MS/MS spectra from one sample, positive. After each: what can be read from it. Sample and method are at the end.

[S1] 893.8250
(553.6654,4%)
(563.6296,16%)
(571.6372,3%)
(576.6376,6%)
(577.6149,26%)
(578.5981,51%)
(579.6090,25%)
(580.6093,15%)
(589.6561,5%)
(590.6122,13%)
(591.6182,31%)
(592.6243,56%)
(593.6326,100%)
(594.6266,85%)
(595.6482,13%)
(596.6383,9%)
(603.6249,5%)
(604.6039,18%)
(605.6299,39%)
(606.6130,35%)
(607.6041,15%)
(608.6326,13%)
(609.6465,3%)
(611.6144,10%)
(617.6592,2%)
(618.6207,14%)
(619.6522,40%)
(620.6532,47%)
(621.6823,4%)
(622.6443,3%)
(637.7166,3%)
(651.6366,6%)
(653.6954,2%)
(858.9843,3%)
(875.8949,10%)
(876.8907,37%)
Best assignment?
Tentative composition C55H109N2O6+. Another ion of the same compound would help confirm this. Retention 4273 s.
Fragment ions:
  591.6182 = C39H79N2O+
  593.6326 = C39H81N2O+
  595.6482 = C39H83N2O+
  604.6039 = C40H78NO2+
  605.6299 = C40H81N2O+
  606.6130 = C40H80NO2+
  608.6326 = C40H82NO2+
  651.6366 = C41H83N2O3+

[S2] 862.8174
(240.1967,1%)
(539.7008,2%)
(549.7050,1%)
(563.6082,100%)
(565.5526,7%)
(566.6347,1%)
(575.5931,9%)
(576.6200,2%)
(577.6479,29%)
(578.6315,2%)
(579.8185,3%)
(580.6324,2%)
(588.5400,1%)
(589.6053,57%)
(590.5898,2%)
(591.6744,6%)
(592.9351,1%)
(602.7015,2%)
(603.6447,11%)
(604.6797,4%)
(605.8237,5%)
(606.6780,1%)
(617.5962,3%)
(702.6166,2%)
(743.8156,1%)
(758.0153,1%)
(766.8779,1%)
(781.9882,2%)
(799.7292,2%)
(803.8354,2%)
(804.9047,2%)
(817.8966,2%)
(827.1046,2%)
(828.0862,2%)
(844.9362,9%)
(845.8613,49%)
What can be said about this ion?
Tentative composition C55H108NO5+. Retention 4311 s.
Fragment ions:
  563.6082 = C39H79O+
  565.5526 = C37H73O3+
  603.6447 = C42H83O+

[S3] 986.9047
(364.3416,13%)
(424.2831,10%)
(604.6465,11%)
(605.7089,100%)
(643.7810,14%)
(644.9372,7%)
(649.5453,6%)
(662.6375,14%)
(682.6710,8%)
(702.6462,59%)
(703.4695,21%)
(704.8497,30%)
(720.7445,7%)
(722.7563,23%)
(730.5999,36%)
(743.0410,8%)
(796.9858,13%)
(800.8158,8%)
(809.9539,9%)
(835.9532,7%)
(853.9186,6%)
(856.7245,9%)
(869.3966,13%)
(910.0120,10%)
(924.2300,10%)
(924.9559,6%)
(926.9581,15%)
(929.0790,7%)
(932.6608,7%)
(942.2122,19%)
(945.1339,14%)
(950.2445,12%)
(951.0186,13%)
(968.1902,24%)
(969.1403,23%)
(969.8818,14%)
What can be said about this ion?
Tentative composition C63H120NO6+. Retention 4287 s.

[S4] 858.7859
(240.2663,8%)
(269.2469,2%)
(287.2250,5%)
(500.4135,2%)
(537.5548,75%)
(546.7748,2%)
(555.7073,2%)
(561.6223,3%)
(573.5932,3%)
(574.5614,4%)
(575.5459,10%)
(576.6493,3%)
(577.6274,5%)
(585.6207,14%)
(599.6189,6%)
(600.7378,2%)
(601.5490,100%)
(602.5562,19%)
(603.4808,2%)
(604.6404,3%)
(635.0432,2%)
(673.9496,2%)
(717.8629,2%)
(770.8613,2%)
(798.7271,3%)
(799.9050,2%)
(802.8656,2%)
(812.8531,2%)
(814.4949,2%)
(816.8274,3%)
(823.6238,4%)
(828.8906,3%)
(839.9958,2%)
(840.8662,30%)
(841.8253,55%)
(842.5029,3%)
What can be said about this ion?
Tentative composition C55H104NO5+. Much of the strong signal is not assigned to this ion. Retention 4272 s.

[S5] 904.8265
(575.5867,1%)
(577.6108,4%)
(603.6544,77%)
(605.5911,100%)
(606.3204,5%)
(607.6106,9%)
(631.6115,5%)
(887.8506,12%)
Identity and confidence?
Composition C57H110NO6+; not identified further. This scan alone may not settle the call. Retention 4300 s.

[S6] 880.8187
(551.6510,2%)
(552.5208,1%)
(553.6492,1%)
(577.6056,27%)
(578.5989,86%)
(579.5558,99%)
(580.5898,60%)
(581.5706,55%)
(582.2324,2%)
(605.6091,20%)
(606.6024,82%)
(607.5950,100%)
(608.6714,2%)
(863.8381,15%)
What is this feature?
Tentative composition C55H108NO6+. The selected precursor is its M+2 isotope peak. Retention 4291 s.

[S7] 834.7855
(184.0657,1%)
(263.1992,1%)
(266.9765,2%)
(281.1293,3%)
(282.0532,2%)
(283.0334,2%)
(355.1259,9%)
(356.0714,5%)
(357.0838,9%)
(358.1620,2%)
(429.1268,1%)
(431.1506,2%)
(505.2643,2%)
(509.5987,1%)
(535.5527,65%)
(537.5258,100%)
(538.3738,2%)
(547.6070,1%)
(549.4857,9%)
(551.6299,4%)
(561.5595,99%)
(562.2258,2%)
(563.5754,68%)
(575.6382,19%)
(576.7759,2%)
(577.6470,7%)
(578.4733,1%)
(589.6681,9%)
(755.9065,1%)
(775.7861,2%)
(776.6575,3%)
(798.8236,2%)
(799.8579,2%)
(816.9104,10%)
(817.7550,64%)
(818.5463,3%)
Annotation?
Tentative composition C53H104NO5+. Retention 4278 s.

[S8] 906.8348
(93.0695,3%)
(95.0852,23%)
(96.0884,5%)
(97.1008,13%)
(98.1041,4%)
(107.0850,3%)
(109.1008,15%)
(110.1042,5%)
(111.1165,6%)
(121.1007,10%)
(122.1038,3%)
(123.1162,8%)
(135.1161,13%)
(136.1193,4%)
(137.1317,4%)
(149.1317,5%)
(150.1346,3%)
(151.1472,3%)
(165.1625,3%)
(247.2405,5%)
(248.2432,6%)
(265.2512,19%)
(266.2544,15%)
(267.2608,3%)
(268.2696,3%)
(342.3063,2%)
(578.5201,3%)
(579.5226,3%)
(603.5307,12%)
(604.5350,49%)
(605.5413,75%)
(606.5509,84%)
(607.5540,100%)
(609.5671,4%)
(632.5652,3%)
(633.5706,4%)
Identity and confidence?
Tentative composition C57H110NO6+. The selected precursor is its M+2 isotope peak. Retention 4293 s.

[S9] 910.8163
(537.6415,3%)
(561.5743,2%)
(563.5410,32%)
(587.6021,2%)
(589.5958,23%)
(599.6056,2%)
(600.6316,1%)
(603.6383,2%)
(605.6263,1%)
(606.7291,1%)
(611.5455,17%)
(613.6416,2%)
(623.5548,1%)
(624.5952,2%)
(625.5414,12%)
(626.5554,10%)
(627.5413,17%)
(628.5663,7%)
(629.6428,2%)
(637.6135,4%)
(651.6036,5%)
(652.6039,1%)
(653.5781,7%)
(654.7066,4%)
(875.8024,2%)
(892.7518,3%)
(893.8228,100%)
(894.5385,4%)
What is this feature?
Composition C59H108NO5+; not identified further. This scan alone may not settle the call. Retention 4272 s.

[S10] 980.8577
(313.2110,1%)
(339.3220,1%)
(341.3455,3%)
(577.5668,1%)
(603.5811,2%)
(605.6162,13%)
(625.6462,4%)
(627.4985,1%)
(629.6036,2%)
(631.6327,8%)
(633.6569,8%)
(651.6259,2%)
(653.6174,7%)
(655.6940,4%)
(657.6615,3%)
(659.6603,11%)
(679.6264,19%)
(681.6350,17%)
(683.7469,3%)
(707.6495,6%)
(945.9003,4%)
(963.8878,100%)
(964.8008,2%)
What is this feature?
Tentative composition C63H114NO6+. Much of the strong signal is not assigned to this ion. Retention 4279 s.

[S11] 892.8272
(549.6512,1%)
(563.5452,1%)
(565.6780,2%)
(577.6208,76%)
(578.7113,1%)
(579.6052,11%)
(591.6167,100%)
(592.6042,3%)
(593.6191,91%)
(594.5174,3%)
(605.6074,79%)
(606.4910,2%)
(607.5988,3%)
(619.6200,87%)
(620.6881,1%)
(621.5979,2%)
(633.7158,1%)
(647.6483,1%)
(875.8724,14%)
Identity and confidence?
Tentative composition C56H110NO6+. This scan alone may not settle the call. Retention 4305 s.

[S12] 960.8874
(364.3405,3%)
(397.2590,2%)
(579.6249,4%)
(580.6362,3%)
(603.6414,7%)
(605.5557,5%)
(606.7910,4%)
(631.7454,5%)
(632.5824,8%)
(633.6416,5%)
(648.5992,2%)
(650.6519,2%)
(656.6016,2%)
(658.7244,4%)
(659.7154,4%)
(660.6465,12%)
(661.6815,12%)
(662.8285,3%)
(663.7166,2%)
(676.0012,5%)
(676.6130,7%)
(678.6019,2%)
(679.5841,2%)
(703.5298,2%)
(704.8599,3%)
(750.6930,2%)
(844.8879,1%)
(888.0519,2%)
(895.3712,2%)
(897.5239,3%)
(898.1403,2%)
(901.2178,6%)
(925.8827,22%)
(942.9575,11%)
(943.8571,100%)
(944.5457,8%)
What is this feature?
Tentative composition C61H118NO6+. Retention 4290 s.

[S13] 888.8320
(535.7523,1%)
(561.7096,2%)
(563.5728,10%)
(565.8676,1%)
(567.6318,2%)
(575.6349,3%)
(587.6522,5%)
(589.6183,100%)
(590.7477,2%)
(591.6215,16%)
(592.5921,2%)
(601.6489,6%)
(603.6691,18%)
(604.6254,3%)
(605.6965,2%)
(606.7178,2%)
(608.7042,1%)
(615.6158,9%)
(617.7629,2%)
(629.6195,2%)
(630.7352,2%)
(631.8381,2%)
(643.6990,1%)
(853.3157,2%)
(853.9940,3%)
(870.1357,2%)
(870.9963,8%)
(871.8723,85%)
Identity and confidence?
Tentative composition C57H110NO5+. This scan alone may not settle the call. Retention 4320 s.

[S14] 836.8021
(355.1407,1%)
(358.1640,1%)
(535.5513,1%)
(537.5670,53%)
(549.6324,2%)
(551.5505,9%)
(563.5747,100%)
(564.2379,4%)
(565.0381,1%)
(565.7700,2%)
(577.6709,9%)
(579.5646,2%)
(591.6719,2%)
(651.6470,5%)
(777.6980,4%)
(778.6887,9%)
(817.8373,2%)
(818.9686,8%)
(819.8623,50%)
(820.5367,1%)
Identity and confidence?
Tentative composition C53H106NO5+. This scan alone may not settle the call. Retention 4313 s.

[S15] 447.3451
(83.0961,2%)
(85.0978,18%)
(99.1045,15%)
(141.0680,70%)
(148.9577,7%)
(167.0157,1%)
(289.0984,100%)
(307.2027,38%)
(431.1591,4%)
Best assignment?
Tentative composition C28H47O4+. This scan alone may not settle the call. Much of the strong signal is not assigned to this ion. Retention 4310 s.

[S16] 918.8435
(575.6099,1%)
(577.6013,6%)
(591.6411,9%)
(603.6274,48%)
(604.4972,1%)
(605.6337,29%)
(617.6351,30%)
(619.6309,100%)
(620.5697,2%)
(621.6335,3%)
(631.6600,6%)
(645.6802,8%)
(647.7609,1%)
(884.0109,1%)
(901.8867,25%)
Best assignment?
Tentative composition C58H112NO6+. Retention 4303 s.

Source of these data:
Organism or sample type: Mus musculus
Mass spectrometer: LTQ Orbitrap Velos Pro
Time: 2 days
Material: lung
Method: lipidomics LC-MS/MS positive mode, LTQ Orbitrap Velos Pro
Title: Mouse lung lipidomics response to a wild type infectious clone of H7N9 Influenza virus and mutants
Keywords: omics, lipidomics, H7N9
MassIVE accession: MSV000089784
